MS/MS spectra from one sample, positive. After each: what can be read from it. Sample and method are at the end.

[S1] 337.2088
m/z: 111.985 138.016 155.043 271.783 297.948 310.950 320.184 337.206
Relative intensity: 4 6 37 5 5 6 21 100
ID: Ranked ion formulas (unconfirmed): C16H30N2NaO4+ 0.25. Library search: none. RT = 7.4 min

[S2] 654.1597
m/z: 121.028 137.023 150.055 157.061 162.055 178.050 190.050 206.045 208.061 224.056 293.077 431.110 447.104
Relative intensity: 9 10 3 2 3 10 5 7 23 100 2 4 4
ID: Likely formula C30H27N3O14 ([M+H]+, ion C30H28N3O14+). Estimated probability 0.88. RT = 6.9 min.
Peak formulas, by exact mass: 447.104 C20H19N2O10+; 224.056 C10H10NO5+; 208.061 C10H10NO4+; 206.045 C10H8NO4+; 190.050 C10H8NO3+; 178.050 C9H8NO3+; 137.023 C7H5O3+; 121.028 C7H5O2+

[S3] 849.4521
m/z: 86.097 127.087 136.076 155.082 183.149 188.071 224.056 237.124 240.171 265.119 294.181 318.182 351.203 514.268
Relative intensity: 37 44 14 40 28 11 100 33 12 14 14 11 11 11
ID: Likely formula C43H60N8O10 ([M+H]+, ion C43H61N8O10+). Estimated probability 0.85. RT = 5.5 min.
Peak formulas, by exact mass: 514.268 C26H36N5O6+; 318.182 C17H24N3O3+; 294.181 C15H24N3O3+; 240.171 C12H22N3O2+; 237.124 C12H17N2O3+; 224.056 C10H10NO5+; 188.071 C11H10NO2+; 183.149 C10H19N2O+; 155.082 C7H11N2O2+; 136.076 C8H10NO+; 127.087 C6H11N2O+; 86.097 C5H12N+

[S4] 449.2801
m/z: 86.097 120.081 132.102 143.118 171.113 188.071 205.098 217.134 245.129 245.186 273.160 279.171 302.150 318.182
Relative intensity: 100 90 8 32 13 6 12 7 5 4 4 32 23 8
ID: Ranked ion formulas (unconfirmed): C28H37N2O3+ 0.54. If right, neutral C28H36N2O3, [M+H]+. Under C28H37N2O3+: main product ions: 279.171 C15H23N2O3+, 273.160 C16H21N2O2+, 245.186 C12H25N2O3+, 245.129 C14H17N2O2+, 217.134 C13H17N2O+, 205.098 C11H13N2O2+, 188.071 C11H10NO2+, 171.113 C8H15N2O2+, 143.118 C7H15N2O+, 132.102 C6H14NO2+, 120.081 C8H10N+, 86.097 C5H12N+. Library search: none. RT = 5.1 min

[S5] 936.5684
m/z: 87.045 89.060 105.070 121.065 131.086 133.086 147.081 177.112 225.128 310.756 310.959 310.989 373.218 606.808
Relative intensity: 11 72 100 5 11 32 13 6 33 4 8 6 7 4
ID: Best ion formula, uncertain: C50H82NO15+. Estimated probability 0.53. RT = 7.8 min.
Peak formulas, by exact mass: 373.218 C26H29O2+; 310.989 C8H7O13+; 225.128 C16H17O+; 177.112 C8H17O4+; 147.081 C10H11O+; 133.086 C6H13O3+; 131.086 C10H11+; 121.065 C8H9O+; 105.070 C8H9+; 89.060 C4H9O2+; 87.045 C4H7O2+

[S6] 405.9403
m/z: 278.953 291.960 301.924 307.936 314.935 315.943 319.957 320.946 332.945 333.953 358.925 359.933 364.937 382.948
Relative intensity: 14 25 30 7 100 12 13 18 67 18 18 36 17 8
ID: Reads as inorganic or metal-containing ion. Estimated probability 0.80. RT = 7.0 min

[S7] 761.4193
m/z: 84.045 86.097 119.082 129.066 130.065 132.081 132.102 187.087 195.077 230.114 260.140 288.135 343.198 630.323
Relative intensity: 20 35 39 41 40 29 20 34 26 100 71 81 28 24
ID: Likely formula C36H56N8O10 ([M+H]+, ion C36H57N8O10+). Estimated probability 0.82. RT = 5.2 min.
Peak formulas, by exact mass: 630.323 C30H44N7O8+; 288.135 C15H18N3O3+; 260.140 C14H18N3O2+; 230.114 C9H16N3O4+; 195.077 C9H11N2O3+; 187.087 C11H11N2O+; 132.102 C6H14NO2+; 132.081 C9H10N+; 130.065 C9H8N+; 129.066 C5H9N2O2+; 119.082 C4H11N2O2+; 86.097 C5H12N+; 84.045 C4H6NO+

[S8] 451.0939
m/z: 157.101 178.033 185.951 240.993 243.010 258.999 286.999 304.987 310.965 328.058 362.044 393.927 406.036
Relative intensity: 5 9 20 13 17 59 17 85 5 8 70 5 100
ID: Precursor loses C2H7N to 406.036. Ranked ion formulas (unconfirmed): C18H21N4O6P2+ 0.10. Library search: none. RT = 7.5 min

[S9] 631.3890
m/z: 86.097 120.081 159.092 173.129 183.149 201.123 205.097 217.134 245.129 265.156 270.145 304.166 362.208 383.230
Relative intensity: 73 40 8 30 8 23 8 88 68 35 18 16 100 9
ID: Small ions: 173.129 C8H17N2O2+, 159.092 C10H11N2+, 120.081 C8H10N+, 86.097 C5H12N+. Commonly read as 120.081 (phenylalanine immonium), 86.097 (leucine or isoleucine immonium), though other structures fit. No confident formula. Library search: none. RT = 5.2 min

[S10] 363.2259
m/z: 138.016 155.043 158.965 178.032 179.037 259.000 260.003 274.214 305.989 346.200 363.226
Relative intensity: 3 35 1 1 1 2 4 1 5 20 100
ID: Tentatively the lipid FA 14:1 amide of asparagine (C18H32N2O4, [M+Na]+). Estimated probability 0.68. RT = 7.5 min.
Peak formulas, by exact mass: 363.226 C18H32N2NaO4+ (precursor); 346.200 C18H29NNaO4+ loss of NH3; 155.043 C4H8N2NaO3+; 138.016 C4H5NNaO3+

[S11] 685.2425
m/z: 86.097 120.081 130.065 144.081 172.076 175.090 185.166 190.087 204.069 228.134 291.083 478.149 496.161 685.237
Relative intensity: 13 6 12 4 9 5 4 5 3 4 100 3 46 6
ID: Small ions: 130.065 C9H8N+, 120.081 C8H10N+, 86.097 C5H12N+. No confident formula. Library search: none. RT = 5.5 min

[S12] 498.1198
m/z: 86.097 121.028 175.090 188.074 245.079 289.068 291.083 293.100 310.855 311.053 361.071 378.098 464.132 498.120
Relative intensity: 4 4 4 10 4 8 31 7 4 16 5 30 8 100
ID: Precursor loses H2S to 464.132. Small ions: 86.097 C5H12N+. No confident formula. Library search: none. RT = 5.8 min

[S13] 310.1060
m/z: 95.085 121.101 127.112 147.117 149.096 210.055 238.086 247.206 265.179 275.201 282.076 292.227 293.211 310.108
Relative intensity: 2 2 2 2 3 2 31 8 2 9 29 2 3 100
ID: Best ion formula, uncertain: C18H16NO4+. Estimated probability 0.78. RT = 7.6 min.
Peak formulas, by exact mass: 310.108 C18H16NO4+ (precursor); 282.076 C16H12NO4+ loss of C2H4; 238.086 C15H12NO2+ loss of C3H4O2; 210.055 C13H8NO2+
Structure candidates for C18H15NO4 [M+H]+, most likely first: ethyl 4-(1,3-dioxo-4H-isoquinolin-2-yl)benzoate, CCOC(=O)c1ccc(N2C(=O)Cc3ccccc3C2=O)cc1: 0.07; ethyl 2-(4-hydroxyphenyl)-4-oxoquinoline-1-carboxylate, CCOC(=O)n1c(-c2ccc(O)cc2)cc(=O)c2ccccc21: 0.04; none of these: 0.89

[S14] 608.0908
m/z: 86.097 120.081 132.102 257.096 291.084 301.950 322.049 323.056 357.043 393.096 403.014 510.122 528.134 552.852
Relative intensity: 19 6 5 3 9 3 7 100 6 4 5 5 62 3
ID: Precursor loses SO3 to 528.134. Small ions: 120.081 C8H10N+, 86.097 C5H12N+. Commonly read as 86.097 (leucine or isoleucine immonium), though other structures fit. Ranked ion formulas (unconfirmed): C17H28N3O17P2+ 0.16. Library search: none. RT = 5.5 min

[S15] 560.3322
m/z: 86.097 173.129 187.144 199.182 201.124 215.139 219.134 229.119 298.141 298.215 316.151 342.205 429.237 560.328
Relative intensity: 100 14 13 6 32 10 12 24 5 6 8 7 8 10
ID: Small ions: 173.129 C8H17N2O2+, 86.097 C5H12N+. Commonly read as 86.097 (leucine or isoleucine immonium), though other structures fit. No confident formula. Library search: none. RT = 5.0 min

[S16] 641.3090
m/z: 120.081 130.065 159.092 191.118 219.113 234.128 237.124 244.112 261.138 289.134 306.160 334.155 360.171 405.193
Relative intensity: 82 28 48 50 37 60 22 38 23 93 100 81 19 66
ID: Likely CC(NC(=O)C(Cc1ccccc1)NC(=O)C(C)NC(=O)C(Cc1ccccc1)NC(=O)C(N)Cc1c[nH]c2ccccc12)C(=O)O or a close isomer (C35H40N6O6, [M+H]+). Class: Polypeptides. Estimated probability 0.72. RT = 5.4 min.
Peak formulas, by exact mass: 405.193 C23H25N4O3+; 360.171 C22H22N3O2+; 334.155 C20H20N3O2+; 306.160 C19H20N3O+; 289.134 C19H17N2O+; 261.138 C18H17N2+; 244.112 C18H14N+; 237.124 C12H17N2O3+; 234.128 C17H16N+; 219.113 C12H15N2O2+; 191.118 C11H15N2O+; 159.092 C10H11N2+; 130.065 C9H8N+; 120.081 C8H10N+
Structure candidates for C35H40N6O6 [M+H]+, most likely first: CC(NC(=O)C(Cc1ccccc1)NC(=O)C(C)NC(=O)C(Cc1ccccc1)NC(=O)C(N)Cc1c[nH]c2ccccc12)C(=O)O: 0.72; none of these: 0.28

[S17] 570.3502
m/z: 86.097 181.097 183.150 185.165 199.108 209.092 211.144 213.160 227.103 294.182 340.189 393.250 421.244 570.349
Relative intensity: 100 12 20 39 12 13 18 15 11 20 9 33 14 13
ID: Small ions: 86.097 C5H12N+. Commonly read as 86.097 (leucine or isoleucine immonium), though other structures fit. No confident formula. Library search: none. RT = 4.8 min

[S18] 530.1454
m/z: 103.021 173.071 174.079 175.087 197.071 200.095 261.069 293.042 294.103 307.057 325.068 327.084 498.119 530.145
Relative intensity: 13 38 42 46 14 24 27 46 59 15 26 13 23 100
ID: Precursor loses CH4O to 498.119. Ranked ion formulas (unconfirmed): C21H28N3O11S+ 0.23. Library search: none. RT = 5.2 min

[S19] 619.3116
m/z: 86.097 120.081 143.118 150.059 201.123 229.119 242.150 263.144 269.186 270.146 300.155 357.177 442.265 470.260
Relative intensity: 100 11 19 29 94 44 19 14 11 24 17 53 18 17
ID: Likely formula C26H46N6O9S ([M+H]+, ion C26H47N6O9S+). Estimated probability 0.75. RT = 5.0 min.
Peak formulas, by exact mass: 357.177 C15H25N4O6+; 300.155 C13H22N3O5+; 270.146 C12H20N3O4+; 269.186 C14H25N2O3+; 242.150 C11H20N3O3+; 229.119 C10H17N2O4+; 201.123 C9H17N2O3+; 150.059 C5H12NO2S+; 143.118 C7H15N2O+; 120.081 C8H10N+; 86.097 C5H12N+
Structure candidates for C26H46N6O9S [M+H]+, most likely first: CCC(C)C(N)C(=O)NC(CCC(N)=O)C(=O)NC(CC(=O)O)C(=O)NC(CC(C)C)C(=O)NC(CCSC)C(=O)O (in silico): 0.10; CCC(C)C(NC(=O)C(CC(=O)O)NC(=O)C(CCC(N)=O)NC(=O)C(N)CC(C)C)C(=O)NC(CCSC)C(=O)O: 0.09; none of these: 0.81

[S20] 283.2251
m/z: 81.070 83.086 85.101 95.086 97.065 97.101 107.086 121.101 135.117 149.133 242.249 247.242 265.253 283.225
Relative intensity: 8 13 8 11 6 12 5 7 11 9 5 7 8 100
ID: Small ions: 149.133 C11H17+, 121.101 C9H13+, 107.086 C8H11+, 97.101 C7H13+, 97.065 C6H9O+, 85.101 C6H13+, 83.086 C6H11+, 81.070 C6H9+. No confident formula. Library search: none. RT = 8.1 min

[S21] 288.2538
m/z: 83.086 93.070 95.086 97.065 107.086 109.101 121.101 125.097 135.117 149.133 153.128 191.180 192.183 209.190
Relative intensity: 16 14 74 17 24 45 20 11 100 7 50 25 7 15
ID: Likely formula C16H30O3 ([M+NH4]+, ion C16H34NO3+). Estimated probability 0.85. RT = 7.5 min.
Peak formulas, by exact mass: 209.190 C14H25O+ loss of C2H9NO2; 191.180 C14H23+ loss of C2H11NO3; 153.128 C10H17O+; 149.133 C11H17+; 135.117 C10H15+; 125.097 C8H13O+; 121.101 C9H13+; 109.101 C8H13+; 107.086 C8H11+; 97.065 C6H9O+; 95.086 C7H11+; 93.070 C7H9+; 83.086 C6H11+
Structure candidates for C16H30O3 [M+NH4]+, most likely first: 7-(2-hydroxyethoxy)-2,4,7,9-tetramethyldec-5-yn-4-ol, CC(C)CC(C)(O)C#CC(C)(CC(C)C)OCCO: 0.17; none of these: 0.83

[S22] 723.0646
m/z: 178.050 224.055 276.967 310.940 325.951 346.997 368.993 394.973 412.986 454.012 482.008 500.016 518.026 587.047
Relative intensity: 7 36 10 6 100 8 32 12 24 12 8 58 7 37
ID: Ranked ion formulas (unconfirmed): C24H23N2O24+ 0.10. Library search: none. RT = 6.5 min

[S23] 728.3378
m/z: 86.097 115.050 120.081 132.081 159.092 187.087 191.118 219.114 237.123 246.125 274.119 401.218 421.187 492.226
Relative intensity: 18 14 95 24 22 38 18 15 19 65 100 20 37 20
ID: Best ion formula, uncertain: C33H46N9O10+. Estimated probability 0.51. RT = 5.6 min.
Peak formulas, by exact mass: 274.119 C14H16N3O3+; 246.125 C13H16N3O2+; 237.123 C12H17N2O3+; 219.114 C12H15N2O2+; 191.118 C11H15N2O+; 187.087 C11H11N2O+; 159.092 C10H11N2+; 132.081 C9H10N+; 120.081 C8H10N+; 115.050 C4H7N2O2+; 86.097 C5H12N+

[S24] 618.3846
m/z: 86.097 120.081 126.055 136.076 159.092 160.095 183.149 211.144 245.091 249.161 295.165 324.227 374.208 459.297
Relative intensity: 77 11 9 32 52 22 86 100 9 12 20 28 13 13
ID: Tentatively CCC(C)C(N)C(=O)N1CCCC1C(=O)NC(Cc1ccc(O)cc1)C(=O)NC(C(=O)NC(CC(C)C)C(=O)O)C(C)CC or a related isomer (C32H51N5O7, [M+H]+). Estimated probability 0.52. RT = 5.3 min.
Peak formulas, by exact mass: 459.297 C25H39N4O4+; 374.208 C20H28N3O4+; 249.161 C14H21N2O2+; 211.144 C11H19N2O2+; 183.149 C10H19N2O+; 159.092 C10H11N2+; 136.076 C8H10NO+; 126.055 C6H8NO2+; 120.081 C8H10N+; 86.097 C5H12N+

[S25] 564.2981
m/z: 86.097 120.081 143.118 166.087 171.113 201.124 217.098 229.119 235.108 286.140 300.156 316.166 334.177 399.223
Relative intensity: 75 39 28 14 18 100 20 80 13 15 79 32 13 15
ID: Small ions: 171.113 C8H15N2O2+, 166.087 C9H12NO2+, 143.118 C7H15N2O+, 120.081 C8H10N+, 86.097 C5H12N+. Commonly read as 120.081 (phenylalanine immonium), 86.097 (leucine or isoleucine immonium), though other structures fit. No confident formula. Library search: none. RT = 5.1 min

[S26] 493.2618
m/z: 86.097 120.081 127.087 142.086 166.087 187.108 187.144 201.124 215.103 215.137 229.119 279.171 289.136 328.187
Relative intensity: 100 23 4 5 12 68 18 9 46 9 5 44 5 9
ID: Small ions: 166.087 C9H12NO2+, 120.081 C8H10N+, 86.097 C5H12N+. Commonly read as 120.081 (phenylalanine immonium), 86.097 (leucine or isoleucine immonium), though other structures fit. No confident formula. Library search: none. RT = 5.1 min

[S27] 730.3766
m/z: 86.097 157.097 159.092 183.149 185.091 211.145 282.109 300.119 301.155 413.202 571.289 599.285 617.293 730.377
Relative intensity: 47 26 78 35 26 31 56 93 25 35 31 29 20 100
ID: Small ions: 159.092 C10H11N2+, 157.097 C7H13N2O2+, 86.097 C5H12N+. Commonly read as 159.092 (tryptophan immonium), 86.097 (leucine or isoleucine immonium), though other structures fit. No confident formula. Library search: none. RT = 5.2 min

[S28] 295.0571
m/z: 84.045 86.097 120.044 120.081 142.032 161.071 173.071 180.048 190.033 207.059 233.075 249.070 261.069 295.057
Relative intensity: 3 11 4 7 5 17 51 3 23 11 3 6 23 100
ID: Precursor loses H2S to 261.069. Ranked ion formulas (unconfirmed): C13H15N2O2S2+ 0.81. If right, neutral C13H14N2O2S2, [M+H]+. Under C13H15N2O2S2+: fragments: 261.069 C13H13N2O2S+, 249.070 C12H13N2O2S+, 233.075 C12H13N2OS+, 207.059 C10H11N2OS+, 190.033 C10H8NOS+, 180.048 C9H10NOS+, 173.071 C10H9N2O+, 161.071 C9H9N2O+, 142.032 C6H8NOS+, 120.081 C8H10N+, 120.044 C7H6NO+, 84.045 C4H6NO+. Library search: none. RT = 5.0 min

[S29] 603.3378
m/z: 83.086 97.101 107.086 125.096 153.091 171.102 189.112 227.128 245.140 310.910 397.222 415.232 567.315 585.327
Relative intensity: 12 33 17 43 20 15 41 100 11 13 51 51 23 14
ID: Best ion formula, uncertain: C30H51O12+. RT = 7.4 min.
Peak formulas, by exact mass: 585.327 C30H49O11+ loss of H2O; 567.315 C30H47O10+ loss of 2 H2O; 415.232 C21H35O8+; 397.222 C21H33O7+; 227.128 C12H19O4+; 189.112 C9H17O4+; 171.102 C9H15O3+; 153.091 C9H13O2+; 125.096 C8H13O+; 107.086 C8H11+; 97.101 C7H13+; 83.086 C6H11+

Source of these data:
Organism: Escherichia coli
MS platform: Q Exactive
Preparation in this study: Culture extracts and standards analysed by LC-MS on a Q Exactive, native mode or chelomics mode with post-column metal (Fe, Cu, Zn) addition.
Run details: treatment: domoic acid; material: culture extract; strain: Nissle; method: chelomics with zinc
Study: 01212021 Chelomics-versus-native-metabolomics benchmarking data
